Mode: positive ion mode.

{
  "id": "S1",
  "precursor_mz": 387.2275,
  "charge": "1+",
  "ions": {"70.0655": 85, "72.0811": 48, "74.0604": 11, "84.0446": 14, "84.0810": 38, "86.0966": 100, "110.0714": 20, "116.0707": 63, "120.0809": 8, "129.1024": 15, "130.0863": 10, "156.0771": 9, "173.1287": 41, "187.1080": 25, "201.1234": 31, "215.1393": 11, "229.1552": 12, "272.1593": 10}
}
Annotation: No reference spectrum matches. Candidate ion formulas, none certain: C22H31N2O4+, score 0.54. If right, neutral C22H30N2O4, [M+H]+. Low-mass fragments fit 173.1287 C8H17N2O2+, 129.1024 C6H13N2O+, 116.0707 C5H10NO2+, 86.0966 C5H12N+, 84.0810 C5H10N+, 72.0811 C4H10N+, 70.0655 C4H8N+. RT 1.7 min.

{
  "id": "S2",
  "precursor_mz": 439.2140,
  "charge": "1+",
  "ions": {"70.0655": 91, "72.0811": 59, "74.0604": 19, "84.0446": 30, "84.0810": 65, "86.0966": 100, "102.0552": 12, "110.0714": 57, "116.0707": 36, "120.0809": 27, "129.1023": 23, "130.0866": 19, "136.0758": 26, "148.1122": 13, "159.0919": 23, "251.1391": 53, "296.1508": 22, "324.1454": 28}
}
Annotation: Ion formula probably C18H32N4NaO7+. Another ion of the same compound would help confirm this. RT 1.8 min.

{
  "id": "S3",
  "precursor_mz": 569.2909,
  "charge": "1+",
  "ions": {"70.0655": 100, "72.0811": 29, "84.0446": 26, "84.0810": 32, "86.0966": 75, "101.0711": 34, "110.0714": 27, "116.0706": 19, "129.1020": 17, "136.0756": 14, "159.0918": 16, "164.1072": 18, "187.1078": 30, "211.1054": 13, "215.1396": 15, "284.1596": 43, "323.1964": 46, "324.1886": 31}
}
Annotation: Ion formula probably C25H41N6O9+. Another ion of the same compound would help confirm this. RT 1.8 min.

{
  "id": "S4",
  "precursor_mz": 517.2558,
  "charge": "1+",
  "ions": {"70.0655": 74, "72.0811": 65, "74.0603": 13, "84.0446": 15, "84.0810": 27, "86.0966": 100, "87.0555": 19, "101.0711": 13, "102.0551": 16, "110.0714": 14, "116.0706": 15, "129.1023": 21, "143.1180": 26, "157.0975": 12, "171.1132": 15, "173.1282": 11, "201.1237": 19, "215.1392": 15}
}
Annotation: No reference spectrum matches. Candidate ion formulas, none certain: C27H37N2O8+, score 0.09. Low-mass fragments fit 143.1180 C7H15N2O+, 129.1023 C6H13N2O+, 102.0551 C4H8NO2+, 87.0555 C3H7N2O+, 86.0966 C5H12N+, 84.0810 C5H10N+, 72.0811 C4H10N+, 70.0655 C4H8N+. RT 1.9 min.

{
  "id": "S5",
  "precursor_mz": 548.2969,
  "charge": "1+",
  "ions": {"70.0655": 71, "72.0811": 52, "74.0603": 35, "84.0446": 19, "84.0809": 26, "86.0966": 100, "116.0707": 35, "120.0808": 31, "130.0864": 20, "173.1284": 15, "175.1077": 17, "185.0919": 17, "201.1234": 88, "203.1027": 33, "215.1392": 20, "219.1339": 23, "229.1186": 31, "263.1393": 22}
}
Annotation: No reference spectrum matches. Candidate ion formulas, none certain: C28H42N3O8+, score 0.20. Low-mass fragments fit 130.0864 C6H12NO2+, 116.0707 C5H10NO2+, 86.0966 C5H12N+, 84.0809 C5H10N+, 84.0446 C4H6NO+, 74.0603 C3H8NO+, 72.0811 C4H10N+, 70.0655 C4H8N+. RT 2.0 min.

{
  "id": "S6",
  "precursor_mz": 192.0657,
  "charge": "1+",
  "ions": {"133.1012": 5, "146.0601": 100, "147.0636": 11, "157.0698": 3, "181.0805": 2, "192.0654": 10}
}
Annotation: Tentatively 5-hydroxyindole-3-acetic acid, O=C(O)Cc1c[nH]c2ccc(O)cc12 (C10H9NO3, [M+H]+). RT 2.0 min.
Chance of each structure for C10H9NO3 [M+H]+: 0.56 5-hydroxyindole-3-acetic acid, O=C(O)Cc1c[nH]c2ccc(O)cc12; 0.07 (2-oxo-2,3-dihydro-1H-indol-3-yl)acetic acid, O=C(O)CC1C(O)=Nc2ccccc21; 0.37 none of these

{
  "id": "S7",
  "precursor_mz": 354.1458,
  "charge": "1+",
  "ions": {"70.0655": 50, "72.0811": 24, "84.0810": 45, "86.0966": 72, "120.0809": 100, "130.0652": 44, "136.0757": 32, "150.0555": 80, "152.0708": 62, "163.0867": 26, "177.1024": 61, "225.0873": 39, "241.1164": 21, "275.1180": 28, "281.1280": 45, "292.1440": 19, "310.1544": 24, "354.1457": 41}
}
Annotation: Likely formula C19H19N3O4 ([M+H]+, ion C19H20N3O4+). A better scan would help confirm this. RT 2.1 min.
Chance of each structure for C19H19N3O4 [M+H]+: 0.33 Cc1ncc(CO)c(C2NC(C(=O)O)Cc3c2[nH]c2ccccc32)c1O; 0.07 Cc1ncc(CO)c(C=NC(Cc2c[nH]c3ccccc23)C(=O)O)c1O; 0.60 none of these

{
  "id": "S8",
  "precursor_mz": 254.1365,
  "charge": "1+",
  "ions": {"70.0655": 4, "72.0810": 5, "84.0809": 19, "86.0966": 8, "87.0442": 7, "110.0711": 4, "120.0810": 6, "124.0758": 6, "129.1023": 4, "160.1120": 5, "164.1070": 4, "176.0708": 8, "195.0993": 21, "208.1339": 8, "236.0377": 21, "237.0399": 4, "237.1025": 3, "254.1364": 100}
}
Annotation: Likely formula C11H21NO4 ([M+Na]+, ion C11H21NNaO4+). Another ion of the same compound would help confirm this. RT 2.2 min.

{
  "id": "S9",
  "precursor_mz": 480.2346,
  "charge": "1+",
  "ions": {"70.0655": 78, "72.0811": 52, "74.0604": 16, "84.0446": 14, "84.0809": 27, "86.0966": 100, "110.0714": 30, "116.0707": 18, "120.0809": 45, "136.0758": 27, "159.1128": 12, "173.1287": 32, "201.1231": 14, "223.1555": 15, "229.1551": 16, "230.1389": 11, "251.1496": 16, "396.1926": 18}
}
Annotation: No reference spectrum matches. Candidate ion formulas, none certain: C23H34N3O8+, score 0.10. Low-mass fragments fit 173.1287 C8H17N2O2+, 136.0758 C8H10NO+, 116.0707 C5H10NO2+, 110.0714 C5H8N3+, 86.0966 C5H12N+, 84.0809 C5H10N+, 72.0811 C4H10N+, 70.0655 C4H8N+. RT 2.2 min.

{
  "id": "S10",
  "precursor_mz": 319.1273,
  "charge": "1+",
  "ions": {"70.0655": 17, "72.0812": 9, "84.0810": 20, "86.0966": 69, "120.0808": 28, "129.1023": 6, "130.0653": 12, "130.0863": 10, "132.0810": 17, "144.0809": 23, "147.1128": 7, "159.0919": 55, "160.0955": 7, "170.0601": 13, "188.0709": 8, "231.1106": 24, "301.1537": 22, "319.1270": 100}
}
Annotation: Likely formula C14H20N2O5 ([M+Na]+, ion C14H20N2NaO5+). Another ion of the same compound would help confirm this. RT 2.3 min.

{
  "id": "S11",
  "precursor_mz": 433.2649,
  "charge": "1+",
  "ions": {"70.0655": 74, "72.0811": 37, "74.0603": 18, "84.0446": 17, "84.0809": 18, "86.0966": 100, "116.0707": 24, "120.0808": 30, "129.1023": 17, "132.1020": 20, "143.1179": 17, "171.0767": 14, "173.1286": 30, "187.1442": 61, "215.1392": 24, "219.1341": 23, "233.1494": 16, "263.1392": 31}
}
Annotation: Ion formula probably C19H37N4O7+. RT 2.4 min.

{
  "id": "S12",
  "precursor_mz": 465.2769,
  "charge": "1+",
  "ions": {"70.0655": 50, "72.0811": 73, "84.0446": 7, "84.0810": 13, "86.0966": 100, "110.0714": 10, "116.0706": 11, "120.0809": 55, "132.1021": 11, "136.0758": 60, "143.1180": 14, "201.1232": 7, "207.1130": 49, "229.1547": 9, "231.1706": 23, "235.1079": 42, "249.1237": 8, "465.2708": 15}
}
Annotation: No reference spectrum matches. Candidate ion formulas, none certain: C25H41N2O4S+, score 0.22. Low-mass fragments fit 143.1180 C7H15N2O+, 136.0758 C8H10NO+, 132.1021 C6H14NO2+, 116.0706 C5H10NO2+, 86.0966 C5H12N+, 84.0810 C5H10N+, 72.0811 C4H10N+, 70.0655 C4H8N+. RT 2.4 min.

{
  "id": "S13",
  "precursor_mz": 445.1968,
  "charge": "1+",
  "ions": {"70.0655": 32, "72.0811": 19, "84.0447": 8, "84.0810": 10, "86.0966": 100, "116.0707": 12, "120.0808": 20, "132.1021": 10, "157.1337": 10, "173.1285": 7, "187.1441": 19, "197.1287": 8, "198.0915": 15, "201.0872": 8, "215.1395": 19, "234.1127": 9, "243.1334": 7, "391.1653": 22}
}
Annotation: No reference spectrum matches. Candidate ion formulas, none certain: C23H29N2O7+, score 0.60. If right, neutral C23H28N2O7, [M+H]+. Precursor loses 3 H2O to 391.1653. Low-mass fragments fit 157.1337 C8H17N2O+, 132.1021 C6H14NO2+, 116.0707 C5H10NO2+, 86.0966 C5H12N+, 84.0810 C5H10N+, 84.0447 C4H6NO+, 72.0811 C4H10N+, 70.0655 C4H8N+. RT 2.4 min.

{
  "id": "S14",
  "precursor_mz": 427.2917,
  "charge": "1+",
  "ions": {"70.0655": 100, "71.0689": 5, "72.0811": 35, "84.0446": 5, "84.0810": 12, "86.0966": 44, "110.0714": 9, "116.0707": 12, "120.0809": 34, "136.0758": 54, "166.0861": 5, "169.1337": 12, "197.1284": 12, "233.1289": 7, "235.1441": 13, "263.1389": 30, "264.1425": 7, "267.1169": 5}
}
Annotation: Likely formula C21H38N4O5 ([M+H]+, ion C21H39N4O5+). A better scan would help confirm this. RT 2.4 min.
Chance of each structure for C21H38N4O5 [M+H]+: 0.12 CC(C)CC(NC(=O)C(N)C(C)C)C(=O)N1CCCC1C(=O)NC(C(=O)O)C(C)C; 0.05 CCC(C)C(NC(=O)C(N)C(C)C)C(=O)N1CCCC1C(=O)NC(C(=O)O)C(C)C (in silico); 0.83 none of these

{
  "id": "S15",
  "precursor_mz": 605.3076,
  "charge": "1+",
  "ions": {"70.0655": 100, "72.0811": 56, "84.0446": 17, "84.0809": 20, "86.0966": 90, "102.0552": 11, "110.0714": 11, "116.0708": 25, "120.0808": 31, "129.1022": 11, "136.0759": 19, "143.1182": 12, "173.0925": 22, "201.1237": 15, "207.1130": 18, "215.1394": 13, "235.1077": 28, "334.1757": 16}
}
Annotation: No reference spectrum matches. Candidate ion formulas, none certain: C31H45N2O10+, score 0.15. Low-mass fragments fit 143.1182 C7H15N2O+, 136.0759 C8H10NO+, 116.0708 C5H10NO2+, 86.0966 C5H12N+, 84.0809 C5H10N+, 84.0446 C4H6NO+, 72.0811 C4H10N+, 70.0655 C4H8N+. RT 2.5 min.

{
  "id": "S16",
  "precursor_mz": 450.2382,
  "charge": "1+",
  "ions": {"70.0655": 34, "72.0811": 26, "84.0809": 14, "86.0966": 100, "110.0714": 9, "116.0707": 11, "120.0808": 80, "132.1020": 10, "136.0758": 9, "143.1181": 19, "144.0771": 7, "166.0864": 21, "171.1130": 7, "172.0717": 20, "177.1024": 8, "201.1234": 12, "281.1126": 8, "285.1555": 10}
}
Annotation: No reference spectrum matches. Candidate ion formulas, none certain: C26H32N3O4+, score 0.55. If right, neutral C26H31N3O4, [M+H]+. Low-mass fragments fit 172.0717 C6H10N3O3+, 143.1181 C7H15N2O+, 132.1020 C6H14NO2+, 116.0707 C5H10NO2+, 86.0966 C5H12N+, 84.0809 C5H10N+, 72.0811 C4H10N+, 70.0655 C4H8N+. RT 2.5 min.

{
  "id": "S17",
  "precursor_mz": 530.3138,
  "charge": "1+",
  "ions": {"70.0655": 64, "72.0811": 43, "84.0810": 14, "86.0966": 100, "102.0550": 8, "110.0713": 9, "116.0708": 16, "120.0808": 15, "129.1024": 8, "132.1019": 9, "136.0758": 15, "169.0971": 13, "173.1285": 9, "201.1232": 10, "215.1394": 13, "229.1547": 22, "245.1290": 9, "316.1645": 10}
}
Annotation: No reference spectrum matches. Formula: undetermined. Low-mass fragments fit 136.0758 C8H10NO+, 132.1019 C6H14NO2+, 116.0708 C5H10NO2+, 110.0713 C5H8N3+, 86.0966 C5H12N+, 84.0810 C5H10N+, 72.0811 C4H10N+, 70.0655 C4H8N+. RT 2.5 min.

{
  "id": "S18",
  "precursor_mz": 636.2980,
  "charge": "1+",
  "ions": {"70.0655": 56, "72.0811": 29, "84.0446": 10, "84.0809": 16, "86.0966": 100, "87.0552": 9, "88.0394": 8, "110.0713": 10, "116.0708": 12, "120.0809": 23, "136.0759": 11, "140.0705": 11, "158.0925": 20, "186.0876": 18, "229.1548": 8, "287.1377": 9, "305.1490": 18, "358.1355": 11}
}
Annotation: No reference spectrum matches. Formula: undetermined. Low-mass fragments fit 158.0925 C6H12N3O2+, 136.0759 C8H10NO+, 116.0708 C5H10NO2+, 110.0713 C5H8N3+, 86.0966 C5H12N+, 84.0809 C5H10N+, 72.0811 C4H10N+, 70.0655 C4H8N+. RT 2.6 min.

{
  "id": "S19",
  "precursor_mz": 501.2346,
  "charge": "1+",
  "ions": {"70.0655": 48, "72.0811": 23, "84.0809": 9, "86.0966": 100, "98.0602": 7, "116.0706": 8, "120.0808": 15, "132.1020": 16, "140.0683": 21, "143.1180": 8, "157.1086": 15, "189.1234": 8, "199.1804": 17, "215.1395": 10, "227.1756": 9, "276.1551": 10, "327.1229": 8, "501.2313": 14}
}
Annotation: Ion formula probably C23H34N4NaO7+. Another ion of the same compound would help confirm this. RT 2.6 min.

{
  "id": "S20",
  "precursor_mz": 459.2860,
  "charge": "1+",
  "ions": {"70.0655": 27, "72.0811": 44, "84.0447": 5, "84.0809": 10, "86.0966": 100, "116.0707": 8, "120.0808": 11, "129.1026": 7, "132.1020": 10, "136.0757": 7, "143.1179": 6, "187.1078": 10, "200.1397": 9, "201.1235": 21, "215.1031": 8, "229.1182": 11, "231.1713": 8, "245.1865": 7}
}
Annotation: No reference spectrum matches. Candidate ion formulas, none certain: C26H39N2O5+, score 0.36. Low-mass fragments fit 136.0757 C8H10NO+, 132.1020 C6H14NO2+, 129.1026 C6H13N2O+, 116.0707 C5H10NO2+, 86.0966 C5H12N+, 84.0809 C5H10N+, 72.0811 C4H10N+, 70.0655 C4H8N+. RT 2.6 min.

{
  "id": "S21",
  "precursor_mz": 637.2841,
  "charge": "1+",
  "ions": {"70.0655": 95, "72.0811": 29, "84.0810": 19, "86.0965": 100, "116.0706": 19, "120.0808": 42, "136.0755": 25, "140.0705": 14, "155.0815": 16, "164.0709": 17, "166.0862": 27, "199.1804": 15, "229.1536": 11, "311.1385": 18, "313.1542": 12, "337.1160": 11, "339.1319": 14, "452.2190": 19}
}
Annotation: Likely formula C33H40N4O9 ([M+H]+, ion C33H41N4O9+). RT 2.7 min.

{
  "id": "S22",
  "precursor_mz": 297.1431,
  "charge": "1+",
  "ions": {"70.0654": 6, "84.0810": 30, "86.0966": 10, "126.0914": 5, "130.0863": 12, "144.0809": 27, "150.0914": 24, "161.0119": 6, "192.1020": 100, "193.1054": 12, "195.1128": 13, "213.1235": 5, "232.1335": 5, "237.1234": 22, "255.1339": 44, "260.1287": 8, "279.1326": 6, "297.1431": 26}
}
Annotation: Likely formula C14H20N2O5 ([M+H]+, ion C14H21N2O5+). RT 2.7 min.

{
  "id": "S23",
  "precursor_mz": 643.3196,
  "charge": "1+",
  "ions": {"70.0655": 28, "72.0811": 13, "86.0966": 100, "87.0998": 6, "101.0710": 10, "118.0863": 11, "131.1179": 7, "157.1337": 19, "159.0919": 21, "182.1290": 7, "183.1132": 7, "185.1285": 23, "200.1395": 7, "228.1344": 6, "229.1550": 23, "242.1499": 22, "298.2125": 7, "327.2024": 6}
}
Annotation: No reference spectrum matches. Formula: undetermined. Low-mass fragments fit 159.0919 C10H11N2+, 157.1337 C8H17N2O+, 131.1179 C6H15N2O+, 118.0863 C5H12NO2+, 101.0710 C4H9N2O+, 86.0966 C5H12N+, 72.0811 C4H10N+, 70.0655 C4H8N+. RT 2.8 min.

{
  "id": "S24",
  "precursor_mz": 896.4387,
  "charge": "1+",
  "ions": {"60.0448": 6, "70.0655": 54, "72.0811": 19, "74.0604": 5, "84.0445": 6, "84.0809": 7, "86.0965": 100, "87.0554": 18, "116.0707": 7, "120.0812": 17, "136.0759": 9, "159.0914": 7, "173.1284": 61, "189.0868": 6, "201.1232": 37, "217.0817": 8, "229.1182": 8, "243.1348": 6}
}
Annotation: Ion formula probably C39H62N9O15+. RT 2.8 min.

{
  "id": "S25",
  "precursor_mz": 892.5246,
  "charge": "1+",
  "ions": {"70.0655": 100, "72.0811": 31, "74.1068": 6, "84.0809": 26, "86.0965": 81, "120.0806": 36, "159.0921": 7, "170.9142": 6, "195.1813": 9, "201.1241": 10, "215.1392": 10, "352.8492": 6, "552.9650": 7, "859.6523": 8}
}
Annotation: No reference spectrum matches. Formula: undetermined. Low-mass fragments fit 159.0921 C10H11N2+, 86.0965 C5H12N+, 84.0809 C5H10N+, 72.0811 C4H10N+, 70.0655 C4H8N+. RT 2.9 min.

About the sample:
Species: Mus musculus
Instrument: QExactive
Material: feces
Strain: DBA/2J
Time: 1 week
Title: Mouse Paroxetine administration
Tags: fecal metabolome, paroxetine, mouse
